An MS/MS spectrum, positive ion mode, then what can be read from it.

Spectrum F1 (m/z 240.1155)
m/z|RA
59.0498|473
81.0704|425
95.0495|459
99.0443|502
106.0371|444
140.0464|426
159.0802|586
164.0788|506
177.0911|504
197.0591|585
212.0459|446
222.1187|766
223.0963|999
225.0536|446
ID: Reads as metal adduct ion. Confidence 0.59. Elutes at 3.4 min.

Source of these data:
Source given for the study: chemicals
Acquired on: Q Exactive Plus
Preparation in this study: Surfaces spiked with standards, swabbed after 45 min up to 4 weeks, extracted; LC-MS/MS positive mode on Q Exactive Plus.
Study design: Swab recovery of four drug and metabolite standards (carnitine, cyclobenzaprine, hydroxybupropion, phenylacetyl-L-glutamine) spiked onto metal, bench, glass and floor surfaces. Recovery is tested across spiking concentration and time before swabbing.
Time: 10080 min
Setting: Floor surface
Dose: 100 uM
Material: carnitine
Study: Swabbing Project Massive Documents data
